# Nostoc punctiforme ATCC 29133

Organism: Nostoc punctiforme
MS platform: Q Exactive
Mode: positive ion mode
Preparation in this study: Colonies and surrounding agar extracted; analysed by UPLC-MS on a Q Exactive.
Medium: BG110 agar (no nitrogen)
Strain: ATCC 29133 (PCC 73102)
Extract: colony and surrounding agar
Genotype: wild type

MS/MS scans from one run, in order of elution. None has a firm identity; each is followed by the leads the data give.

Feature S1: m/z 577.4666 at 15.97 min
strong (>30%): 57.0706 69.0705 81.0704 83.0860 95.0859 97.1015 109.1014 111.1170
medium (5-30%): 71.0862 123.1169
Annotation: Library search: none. No confident formula. Low-mass fragments fit 123.1169 C9H15+, 111.1170 C8H15+, 109.1014 C8H13+, 97.1015 C7H13+, 95.0859 C7H11+, 83.0860 C6H11+, 81.0704 C6H9+, 71.0862 C5H11+, 69.0705 C5H9+, 57.0706 C4H9+.

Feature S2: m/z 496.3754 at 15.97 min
strong (>30%): 104.1073
medium (5-30%): 86.0969 105.1105 124.9999 184.0731
weak (<5%): 60.0815
Annotation: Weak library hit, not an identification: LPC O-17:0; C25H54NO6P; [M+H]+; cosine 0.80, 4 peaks. No confident formula. Low-mass fragments fit 104.1073 C5H14NO+, 86.0969 C5H12N+.

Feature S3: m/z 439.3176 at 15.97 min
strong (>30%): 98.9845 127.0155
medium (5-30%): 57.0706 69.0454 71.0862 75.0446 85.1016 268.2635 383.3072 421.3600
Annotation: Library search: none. No confident formula. Low-mass fragments fit 85.1016 C6H13+, 75.0446 C3H7O2+, 71.0862 C5H11+, 69.0454 C3H5N2+, 57.0706 C4H9+.

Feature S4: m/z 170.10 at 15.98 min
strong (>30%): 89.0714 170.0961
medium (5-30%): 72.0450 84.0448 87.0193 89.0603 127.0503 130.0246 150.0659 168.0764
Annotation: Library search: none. No confident formula. Low-mass fragments fit 89.0714 C3H9N2O+.

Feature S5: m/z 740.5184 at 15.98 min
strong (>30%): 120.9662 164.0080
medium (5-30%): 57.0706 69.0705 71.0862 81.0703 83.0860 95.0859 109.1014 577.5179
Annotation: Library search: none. No confident formula. Low-mass fragments fit 109.1014 C8H13+, 95.0859 C7H11+, 83.0860 C6H11+, 81.0703 C6H9+, 71.0862 C5H11+, 69.0705 C5H9+, 57.0706 C4H9+.

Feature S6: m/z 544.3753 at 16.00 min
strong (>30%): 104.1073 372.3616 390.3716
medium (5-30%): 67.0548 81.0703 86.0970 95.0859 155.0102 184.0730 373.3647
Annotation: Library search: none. No confident formula. Low-mass fragments fit 104.1073 C5H14NO+, 95.0859 C7H11+, 86.0970 C5H12N+, 81.0703 C6H9+, 67.0548 C5H7+.

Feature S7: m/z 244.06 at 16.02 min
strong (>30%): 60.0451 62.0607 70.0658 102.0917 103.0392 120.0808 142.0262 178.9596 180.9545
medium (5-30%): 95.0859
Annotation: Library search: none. No confident formula. Low-mass fragments fit 120.0808 C8H10N+, 103.0392 C4H7O3+, 102.0917 C5H12NO+, 70.0658 C4H8N+, 62.0607 C2H8NO+, 60.0451 C2H6NO+.

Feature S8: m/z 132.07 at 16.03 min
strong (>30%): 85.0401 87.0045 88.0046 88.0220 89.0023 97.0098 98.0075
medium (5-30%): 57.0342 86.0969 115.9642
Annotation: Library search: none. No confident formula.
